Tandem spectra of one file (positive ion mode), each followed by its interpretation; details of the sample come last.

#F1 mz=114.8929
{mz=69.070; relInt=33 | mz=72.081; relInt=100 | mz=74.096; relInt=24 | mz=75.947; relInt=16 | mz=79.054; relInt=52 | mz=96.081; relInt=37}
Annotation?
Formula: undetermined. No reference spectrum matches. Eluted at 1.3 min.

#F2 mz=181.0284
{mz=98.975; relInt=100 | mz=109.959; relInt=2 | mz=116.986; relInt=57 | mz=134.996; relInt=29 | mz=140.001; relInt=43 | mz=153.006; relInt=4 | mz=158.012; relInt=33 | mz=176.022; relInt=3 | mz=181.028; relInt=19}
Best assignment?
Reads as calcium adduct ion (CaC6H9N2O2+). Eluted at 1.2 min.

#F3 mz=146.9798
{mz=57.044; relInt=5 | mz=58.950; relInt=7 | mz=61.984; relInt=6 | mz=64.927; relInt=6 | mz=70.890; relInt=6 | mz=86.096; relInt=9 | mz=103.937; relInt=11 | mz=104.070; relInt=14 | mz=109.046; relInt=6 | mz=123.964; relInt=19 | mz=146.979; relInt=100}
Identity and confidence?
Likely inorganic or metal-containing ion. Eluted at 1.7 min.

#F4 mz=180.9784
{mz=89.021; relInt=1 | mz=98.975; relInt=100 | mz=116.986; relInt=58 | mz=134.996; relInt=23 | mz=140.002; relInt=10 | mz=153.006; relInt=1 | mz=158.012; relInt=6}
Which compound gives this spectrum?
Likely inorganic or metal-containing ion. Eluted at 1.1 min.

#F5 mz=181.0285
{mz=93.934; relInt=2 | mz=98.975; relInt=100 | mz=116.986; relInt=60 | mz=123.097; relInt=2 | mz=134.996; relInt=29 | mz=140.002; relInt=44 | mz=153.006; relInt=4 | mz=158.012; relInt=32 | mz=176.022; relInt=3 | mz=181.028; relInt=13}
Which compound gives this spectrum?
Reads as calcium adduct ion (CaC6H9N2O2+). Eluted at 1.4 min.

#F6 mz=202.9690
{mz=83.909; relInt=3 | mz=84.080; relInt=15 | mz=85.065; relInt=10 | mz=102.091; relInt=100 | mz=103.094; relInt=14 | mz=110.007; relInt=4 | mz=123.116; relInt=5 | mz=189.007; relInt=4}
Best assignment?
Formula: undetermined. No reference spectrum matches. Eluted at 1.5 min.

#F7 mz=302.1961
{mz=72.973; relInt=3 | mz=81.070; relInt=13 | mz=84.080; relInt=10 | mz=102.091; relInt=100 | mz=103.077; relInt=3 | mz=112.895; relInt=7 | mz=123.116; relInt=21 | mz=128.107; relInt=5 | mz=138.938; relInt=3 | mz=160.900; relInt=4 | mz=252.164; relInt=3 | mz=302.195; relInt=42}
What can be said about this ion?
[M+H]+ of C15H27NO5; best candidate, uncertain: CC1(C)CC(OC(=O)CCC(=O)O)CC(C)(C)N1CCO. Eluted at 1.2 min.
Peaks: 81.070 C6H9+ | 84.080 C5H10N+ | 102.091 C5H12NO+ | 123.116 C9H15+ (loss of C6H13NO5) | 128.107 C7H14NO+ (loss of C8H14O4) | 302.195 C15H28NO5+ precursor
Chance of each structure for C15H27NO5 [M+H]+: CC1(C)CC(OC(=O)CCC(=O)O)CC(C)(C)N1CCO 0.64 | CC1(C)CC(O)CC(C)(C)N1CCOC(=O)CCC(=O)O 0.05 | CCON1C(C)(C)CC(OC(=O)CCC(=O)O)CC1(C)C 0.04 | CC(O)N1C(C)(C)CC(OC(=O)CCC(=O)O)CC1(C)C 0.03 | other 0.24

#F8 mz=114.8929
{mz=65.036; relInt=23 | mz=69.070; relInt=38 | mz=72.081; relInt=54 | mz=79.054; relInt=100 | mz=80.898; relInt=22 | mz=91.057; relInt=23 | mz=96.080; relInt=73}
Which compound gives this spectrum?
Formula: undetermined. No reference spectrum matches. Eluted at 1.9 min.

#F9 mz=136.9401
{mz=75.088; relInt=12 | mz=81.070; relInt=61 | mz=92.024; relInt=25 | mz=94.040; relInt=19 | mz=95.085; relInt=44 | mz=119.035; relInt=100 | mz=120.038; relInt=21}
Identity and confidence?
Formula: undetermined. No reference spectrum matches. Eluted at 1.4 min.

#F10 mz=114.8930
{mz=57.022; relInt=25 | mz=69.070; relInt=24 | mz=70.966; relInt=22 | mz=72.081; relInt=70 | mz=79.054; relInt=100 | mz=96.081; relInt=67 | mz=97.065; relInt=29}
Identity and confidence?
Formula: undetermined. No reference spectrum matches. Eluted at 1.9 min.

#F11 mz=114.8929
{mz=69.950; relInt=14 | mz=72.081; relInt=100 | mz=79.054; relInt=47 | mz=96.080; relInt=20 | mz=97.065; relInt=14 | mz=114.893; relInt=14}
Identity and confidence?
Formula: undetermined. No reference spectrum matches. Eluted at 1.3 min.

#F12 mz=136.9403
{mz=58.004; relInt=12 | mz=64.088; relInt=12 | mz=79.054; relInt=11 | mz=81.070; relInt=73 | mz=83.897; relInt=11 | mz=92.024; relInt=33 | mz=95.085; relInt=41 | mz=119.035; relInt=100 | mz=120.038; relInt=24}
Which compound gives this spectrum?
Formula: undetermined. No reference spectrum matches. Eluted at 1.3 min.

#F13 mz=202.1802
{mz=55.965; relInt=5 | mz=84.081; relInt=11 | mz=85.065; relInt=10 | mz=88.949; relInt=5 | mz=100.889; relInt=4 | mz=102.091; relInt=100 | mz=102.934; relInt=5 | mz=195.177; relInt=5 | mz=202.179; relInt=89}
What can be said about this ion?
Likely 4-Hydroxy-1-(2-hydroxyethyl)-2,2,6,6-tetramethylpiperidine, CC1(C)CC(O)CC(C)(C)N1CCO (C11H23NO2, [M+H]+). Class: Piperidines. Eluted at 1.5 min.
Peaks: 84.081 C5H10N+ tetrahydropyridinium (piperidine type) | 85.065 C5H9O+ (loss of C6H15NO) | 102.091 C5H12NO+ (loss of C6H12O) | 202.179 C11H24NO2+ precursor
Chance of each structure for C11H23NO2 [M+H]+: 4-Hydroxy-1-(2-hydroxyethyl)-2,2,6,6-tetramethylpiperidine, CC1(C)CC(O)CC(C)(C)N1CCO 0.76 | 1-hydroxy-2,2,6-trimethyl-6-propylpiperidin-4-ol, CCCC1(C)CC(O)CC(C)(C)N1O 0.03 | other 0.21

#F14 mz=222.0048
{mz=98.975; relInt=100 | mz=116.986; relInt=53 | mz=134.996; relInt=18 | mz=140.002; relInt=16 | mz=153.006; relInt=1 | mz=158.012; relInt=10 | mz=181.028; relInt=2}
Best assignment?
Reads as calcium adduct ion (CaC6H9NO4Na+). Eluted at 1.3 min.

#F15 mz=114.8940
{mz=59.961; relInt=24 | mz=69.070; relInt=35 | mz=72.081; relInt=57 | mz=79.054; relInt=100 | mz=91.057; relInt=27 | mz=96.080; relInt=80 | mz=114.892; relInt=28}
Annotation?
Formula: undetermined. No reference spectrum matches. Eluted at 2.0 min.

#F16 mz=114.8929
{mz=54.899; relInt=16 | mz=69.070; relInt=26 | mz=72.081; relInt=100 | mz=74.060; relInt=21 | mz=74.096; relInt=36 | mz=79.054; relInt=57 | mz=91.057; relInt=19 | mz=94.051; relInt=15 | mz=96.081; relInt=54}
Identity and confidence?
Formula: undetermined. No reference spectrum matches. Eluted at 1.5 min.

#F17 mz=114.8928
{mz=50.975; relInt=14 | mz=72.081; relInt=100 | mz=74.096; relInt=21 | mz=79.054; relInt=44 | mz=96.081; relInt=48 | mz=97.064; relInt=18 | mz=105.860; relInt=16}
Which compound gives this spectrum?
Formula: undetermined. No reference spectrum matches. Eluted at 1.4 min.

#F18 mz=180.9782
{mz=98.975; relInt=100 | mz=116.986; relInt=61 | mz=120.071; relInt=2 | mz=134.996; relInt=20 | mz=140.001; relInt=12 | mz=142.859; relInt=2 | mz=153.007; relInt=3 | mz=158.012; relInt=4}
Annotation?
Likely inorganic or metal-containing ion. Eluted at 1.4 min.

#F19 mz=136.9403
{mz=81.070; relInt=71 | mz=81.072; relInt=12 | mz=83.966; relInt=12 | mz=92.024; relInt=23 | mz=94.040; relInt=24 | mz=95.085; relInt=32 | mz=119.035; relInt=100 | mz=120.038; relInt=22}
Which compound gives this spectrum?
Formula: undetermined. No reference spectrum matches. Eluted at 1.5 min.

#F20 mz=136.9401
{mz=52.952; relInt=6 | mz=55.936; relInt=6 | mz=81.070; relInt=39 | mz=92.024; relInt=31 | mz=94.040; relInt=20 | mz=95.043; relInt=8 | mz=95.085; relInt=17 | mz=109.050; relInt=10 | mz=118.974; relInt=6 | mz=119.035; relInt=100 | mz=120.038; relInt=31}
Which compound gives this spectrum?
Formula: undetermined. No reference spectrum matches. Eluted at 1.2 min.

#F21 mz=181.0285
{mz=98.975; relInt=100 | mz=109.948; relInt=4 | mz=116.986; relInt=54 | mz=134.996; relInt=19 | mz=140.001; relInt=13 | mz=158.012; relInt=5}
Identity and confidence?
Reads as calcium adduct ion (CaC6H9N2O2+). Eluted at 2.0 min.

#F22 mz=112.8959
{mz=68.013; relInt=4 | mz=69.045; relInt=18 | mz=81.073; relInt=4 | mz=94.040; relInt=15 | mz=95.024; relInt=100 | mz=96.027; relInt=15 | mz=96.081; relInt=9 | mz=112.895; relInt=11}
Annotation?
Formula: undetermined. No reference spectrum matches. Eluted at 1.6 min.

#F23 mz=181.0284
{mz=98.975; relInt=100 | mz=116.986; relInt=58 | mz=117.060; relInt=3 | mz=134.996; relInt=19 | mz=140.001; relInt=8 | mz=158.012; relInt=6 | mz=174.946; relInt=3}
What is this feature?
Reads as calcium adduct ion (CaC6H9N2O2+). Eluted at 1.9 min.

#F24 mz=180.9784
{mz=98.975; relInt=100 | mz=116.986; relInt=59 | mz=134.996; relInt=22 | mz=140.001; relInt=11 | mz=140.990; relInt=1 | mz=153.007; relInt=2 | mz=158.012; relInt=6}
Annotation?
Likely inorganic or metal-containing ion. Eluted at 1.2 min.

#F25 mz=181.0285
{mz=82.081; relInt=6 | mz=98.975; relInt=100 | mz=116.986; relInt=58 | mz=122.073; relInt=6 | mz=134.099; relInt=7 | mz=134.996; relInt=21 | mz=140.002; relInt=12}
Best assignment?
Likely inorganic or metal-containing ion. Eluted at 1.9 min.

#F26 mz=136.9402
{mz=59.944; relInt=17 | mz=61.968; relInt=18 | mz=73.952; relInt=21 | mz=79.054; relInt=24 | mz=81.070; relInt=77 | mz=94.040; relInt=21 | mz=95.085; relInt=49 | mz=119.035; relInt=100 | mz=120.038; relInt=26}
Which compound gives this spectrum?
Formula: undetermined. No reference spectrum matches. Eluted at 1.6 min.

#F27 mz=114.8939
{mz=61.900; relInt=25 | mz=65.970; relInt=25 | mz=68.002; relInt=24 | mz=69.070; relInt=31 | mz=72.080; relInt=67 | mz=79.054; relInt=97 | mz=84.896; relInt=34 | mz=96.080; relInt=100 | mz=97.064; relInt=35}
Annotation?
Formula: undetermined. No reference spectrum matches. Eluted at 1.9 min.

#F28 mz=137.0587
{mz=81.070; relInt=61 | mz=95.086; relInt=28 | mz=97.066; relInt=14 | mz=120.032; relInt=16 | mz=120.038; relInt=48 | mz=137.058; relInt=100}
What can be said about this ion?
Mass differences fit NH3 to 120.032. Small ions: 81.070 C6H9+. Formula: undetermined. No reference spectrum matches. Eluted at 1.2 min.

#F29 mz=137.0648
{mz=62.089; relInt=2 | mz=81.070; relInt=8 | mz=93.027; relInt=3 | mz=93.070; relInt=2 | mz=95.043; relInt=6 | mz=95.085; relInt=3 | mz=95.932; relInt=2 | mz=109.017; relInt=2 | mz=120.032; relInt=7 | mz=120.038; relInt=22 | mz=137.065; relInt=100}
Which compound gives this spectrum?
Mass differences fit NH3 to 120.038. Formula: undetermined. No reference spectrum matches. Eluted at 1.2 min.

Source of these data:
Mass spectrometer: Thermo Fusion
Sample metadata: run type: standard; material: metabolite standards; method: positive ion mode
Title: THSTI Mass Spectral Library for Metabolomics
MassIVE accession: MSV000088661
